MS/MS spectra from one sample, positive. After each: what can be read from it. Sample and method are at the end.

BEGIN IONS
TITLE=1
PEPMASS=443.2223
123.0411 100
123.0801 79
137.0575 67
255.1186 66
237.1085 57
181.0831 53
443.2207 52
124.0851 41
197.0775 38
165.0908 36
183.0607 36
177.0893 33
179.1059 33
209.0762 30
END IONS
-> No confident match or formula. RT = 10.4 min

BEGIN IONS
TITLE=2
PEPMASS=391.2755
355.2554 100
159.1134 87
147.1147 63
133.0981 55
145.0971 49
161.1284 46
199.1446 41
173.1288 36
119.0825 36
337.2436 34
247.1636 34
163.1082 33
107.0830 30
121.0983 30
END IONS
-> Neutral losses: 2 H2O to 355.2554, 3 H2O to 337.2436. RT = 6.0 min

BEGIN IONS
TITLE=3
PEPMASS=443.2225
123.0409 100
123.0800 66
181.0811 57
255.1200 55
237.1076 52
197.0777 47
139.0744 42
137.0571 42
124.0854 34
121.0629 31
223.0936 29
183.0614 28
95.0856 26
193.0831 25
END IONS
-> Best ion formula, uncertain: C20H36NaO9+. This scan alone may not settle the call. (p = 0.64). RT = 10.5 min

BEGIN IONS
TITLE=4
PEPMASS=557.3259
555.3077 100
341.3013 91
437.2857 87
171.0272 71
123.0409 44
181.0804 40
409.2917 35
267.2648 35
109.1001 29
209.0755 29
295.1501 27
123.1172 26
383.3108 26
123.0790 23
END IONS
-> Low-mass fragments fit 123.1172 C9H15+. RT = 8.8 min

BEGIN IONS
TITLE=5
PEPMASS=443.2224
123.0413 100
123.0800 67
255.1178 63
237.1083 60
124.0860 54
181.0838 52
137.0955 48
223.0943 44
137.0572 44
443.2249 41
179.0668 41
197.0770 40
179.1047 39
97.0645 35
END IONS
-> Best ion formula, uncertain: C20H36NaO9+. This scan alone may not settle the call. (p = 0.64). RT = 10.3 min

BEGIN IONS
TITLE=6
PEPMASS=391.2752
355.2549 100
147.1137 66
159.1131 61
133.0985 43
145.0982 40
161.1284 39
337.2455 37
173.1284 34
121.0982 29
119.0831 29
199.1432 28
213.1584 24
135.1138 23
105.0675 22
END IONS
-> Neutral losses: 2 H2O to 355.2549, 3 H2O to 337.2455. RT = 6.0 min

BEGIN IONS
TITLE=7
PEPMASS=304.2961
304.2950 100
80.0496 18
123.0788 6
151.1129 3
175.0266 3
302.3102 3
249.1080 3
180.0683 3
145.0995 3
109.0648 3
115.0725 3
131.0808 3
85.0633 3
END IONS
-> Low-mass fragments fit 80.0496 C5H6N+. Candidate ion formulas, none certain: C16H38N3O2+, score 0.11. RT = 8.0 min

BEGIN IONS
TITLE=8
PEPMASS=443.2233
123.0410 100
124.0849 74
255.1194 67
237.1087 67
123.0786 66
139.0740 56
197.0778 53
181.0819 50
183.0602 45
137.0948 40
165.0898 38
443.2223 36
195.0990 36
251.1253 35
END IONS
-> Best ion formula, uncertain: C20H36NaO9+. This scan alone may not settle the call. (p = 0.70). RT = 10.6 min

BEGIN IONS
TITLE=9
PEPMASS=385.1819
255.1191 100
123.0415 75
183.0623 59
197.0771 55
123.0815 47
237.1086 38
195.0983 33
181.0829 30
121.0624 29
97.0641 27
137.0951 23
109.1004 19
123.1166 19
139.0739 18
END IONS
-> Unknown. RT = 10.5 min

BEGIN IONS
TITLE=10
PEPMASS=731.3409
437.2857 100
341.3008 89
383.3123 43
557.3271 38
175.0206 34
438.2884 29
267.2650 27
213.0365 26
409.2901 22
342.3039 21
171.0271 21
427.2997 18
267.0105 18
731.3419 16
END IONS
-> No confident match or formula. RT = 8.8 min

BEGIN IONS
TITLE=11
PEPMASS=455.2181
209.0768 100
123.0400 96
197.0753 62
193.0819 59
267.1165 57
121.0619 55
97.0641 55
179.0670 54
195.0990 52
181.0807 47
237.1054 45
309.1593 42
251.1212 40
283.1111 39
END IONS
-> Neutral losses: C6H10O4 to 309.1593. RT = 8.1 min

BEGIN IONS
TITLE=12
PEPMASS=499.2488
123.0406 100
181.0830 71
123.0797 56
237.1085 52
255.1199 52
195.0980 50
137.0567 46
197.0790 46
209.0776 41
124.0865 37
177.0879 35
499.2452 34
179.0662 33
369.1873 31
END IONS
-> Unassigned. RT = 10.5 min

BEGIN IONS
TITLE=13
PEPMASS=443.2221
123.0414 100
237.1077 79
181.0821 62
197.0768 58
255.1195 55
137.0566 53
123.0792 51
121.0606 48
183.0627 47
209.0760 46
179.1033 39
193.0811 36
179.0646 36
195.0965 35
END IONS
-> Best ion formula, uncertain: C20H36NaO9+. This scan alone may not settle the call. (p = 0.67). RT = 9.9 min

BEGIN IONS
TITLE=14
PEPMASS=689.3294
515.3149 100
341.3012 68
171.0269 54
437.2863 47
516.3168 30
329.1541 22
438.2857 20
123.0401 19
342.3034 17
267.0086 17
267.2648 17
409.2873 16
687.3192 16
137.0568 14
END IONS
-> Unassigned. RT = 8.3 min

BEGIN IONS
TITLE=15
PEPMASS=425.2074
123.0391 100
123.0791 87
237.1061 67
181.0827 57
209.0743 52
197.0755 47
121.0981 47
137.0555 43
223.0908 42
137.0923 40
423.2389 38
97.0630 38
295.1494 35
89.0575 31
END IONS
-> No confident match or formula. RT = 7.5 min

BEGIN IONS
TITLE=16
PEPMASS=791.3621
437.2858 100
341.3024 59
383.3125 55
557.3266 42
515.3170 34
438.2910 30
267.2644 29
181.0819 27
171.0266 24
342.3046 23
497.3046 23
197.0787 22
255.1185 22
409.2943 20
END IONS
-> Best ion formula, uncertain: C37H59O18+. This ion alone may not settle the call. RT = 8.8 min

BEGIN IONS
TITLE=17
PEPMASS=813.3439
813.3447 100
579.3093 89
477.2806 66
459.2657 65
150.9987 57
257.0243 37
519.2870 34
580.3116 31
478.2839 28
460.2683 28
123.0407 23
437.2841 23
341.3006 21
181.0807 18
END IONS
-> Best ion formula, uncertain: C37H58NaO18+. This scan alone may not settle the call. RT = 8.8 min

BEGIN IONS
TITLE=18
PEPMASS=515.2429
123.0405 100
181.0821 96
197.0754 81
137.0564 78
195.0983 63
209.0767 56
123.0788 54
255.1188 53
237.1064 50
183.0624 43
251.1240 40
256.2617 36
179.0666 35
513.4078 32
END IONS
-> Best ion formula, uncertain: C21H35N6O9+. This spectrum alone may not be enough to confirm it. (p = 0.53). RT = 9.8 min

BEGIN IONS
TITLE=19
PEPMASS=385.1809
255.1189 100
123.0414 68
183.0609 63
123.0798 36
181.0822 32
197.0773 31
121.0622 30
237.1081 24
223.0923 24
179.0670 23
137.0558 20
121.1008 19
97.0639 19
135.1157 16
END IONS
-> Unassigned. RT = 10.0 min

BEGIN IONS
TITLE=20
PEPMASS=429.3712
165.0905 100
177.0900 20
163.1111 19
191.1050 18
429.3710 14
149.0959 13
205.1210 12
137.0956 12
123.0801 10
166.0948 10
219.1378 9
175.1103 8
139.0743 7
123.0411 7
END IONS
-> Assigned ions: 177.0900 C11H13O2+, 165.0905 C10H13O2+, 163.1111 C11H15O+, 149.0959 C10H13O+. Best ion formula, uncertain: C29H49O2+. (p = 0.58). RT = 10.5 min.
Candidates, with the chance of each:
Cc1c(C)c2c(c(C)c1O)C=CC(C)(CCCC(C)CCCC(C)CCCC(C)C)O2 as [M+H]+, p=0.30
Tocopherylquinone, CC1=C(C)C(=O)C(CCC(C)(O)CCCC(C)CCCC(C)CCCC(C)C)=C(C)C1=O as [M+H-H2O]+, p=0.07
none of these, p=0.63

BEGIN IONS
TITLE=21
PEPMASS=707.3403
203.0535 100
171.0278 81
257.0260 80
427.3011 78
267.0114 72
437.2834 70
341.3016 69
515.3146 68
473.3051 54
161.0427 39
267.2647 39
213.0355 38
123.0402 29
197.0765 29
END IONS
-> Unassigned. RT = 8.6 min

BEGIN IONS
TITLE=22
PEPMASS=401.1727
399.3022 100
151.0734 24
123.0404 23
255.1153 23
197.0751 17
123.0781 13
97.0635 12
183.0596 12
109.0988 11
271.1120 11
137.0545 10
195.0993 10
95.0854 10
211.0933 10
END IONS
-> Neutral losses: C6H10O4 to 255.1153. RT = 8.0 min

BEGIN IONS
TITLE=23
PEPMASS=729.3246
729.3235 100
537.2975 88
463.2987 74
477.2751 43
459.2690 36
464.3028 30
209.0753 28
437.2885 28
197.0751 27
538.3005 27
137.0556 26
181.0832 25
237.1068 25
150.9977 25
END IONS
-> No confident match or formula. RT = 8.3 min

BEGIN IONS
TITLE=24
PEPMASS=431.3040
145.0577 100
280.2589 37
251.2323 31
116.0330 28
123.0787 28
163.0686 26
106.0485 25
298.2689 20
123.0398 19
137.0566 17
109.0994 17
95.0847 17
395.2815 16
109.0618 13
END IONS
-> Neutral losses: 2 H2O to 395.2815. Low-mass fragments fit 116.0330 C4H6NO3+. RT = 7.0 min

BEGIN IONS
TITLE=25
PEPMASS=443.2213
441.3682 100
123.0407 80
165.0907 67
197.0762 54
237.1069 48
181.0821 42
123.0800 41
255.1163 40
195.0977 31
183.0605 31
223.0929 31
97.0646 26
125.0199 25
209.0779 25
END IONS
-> Best ion formula, uncertain: C20H36NaO9+. This scan alone may not settle the call. (p = 0.50). RT = 9.3 min

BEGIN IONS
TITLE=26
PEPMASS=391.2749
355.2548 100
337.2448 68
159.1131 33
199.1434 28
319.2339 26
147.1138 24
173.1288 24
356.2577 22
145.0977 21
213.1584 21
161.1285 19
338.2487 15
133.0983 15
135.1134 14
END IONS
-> Neutral losses: 2 H2O to 355.2548, 3 H2O to 337.2448. Candidate ion formulas, none certain: C18H39N4O3S+, score 0.10. RT = 6.1 min

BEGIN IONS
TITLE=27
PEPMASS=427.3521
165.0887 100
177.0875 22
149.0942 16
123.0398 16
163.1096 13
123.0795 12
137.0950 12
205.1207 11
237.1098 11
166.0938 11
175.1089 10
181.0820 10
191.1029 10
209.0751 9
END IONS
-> Candidate ion formulas, none certain: C24H47N2O4+, score 0.41. RT = 8.7 min

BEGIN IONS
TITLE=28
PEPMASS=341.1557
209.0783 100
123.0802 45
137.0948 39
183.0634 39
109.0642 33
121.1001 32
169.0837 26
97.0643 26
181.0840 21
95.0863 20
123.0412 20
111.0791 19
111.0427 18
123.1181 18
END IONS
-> Low-mass fragments fit 123.1181 C9H15+, 95.0863 C7H11+. Candidate ion formulas, none certain: C15H26NaO7+, score 0.09. RT = 10.6 min

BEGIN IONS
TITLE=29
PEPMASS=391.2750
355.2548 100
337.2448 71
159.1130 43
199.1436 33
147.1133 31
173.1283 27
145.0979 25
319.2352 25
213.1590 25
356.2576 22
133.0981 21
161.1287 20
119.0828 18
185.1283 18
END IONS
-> Neutral losses: 2 H2O to 355.2548, 3 H2O to 337.2448. RT = 6.1 min

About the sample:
Species: Homo sapiens
MS platform: maXis
Extract: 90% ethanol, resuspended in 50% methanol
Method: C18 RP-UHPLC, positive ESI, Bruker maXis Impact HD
Material: feces (swab extract)
Data set: feeding study
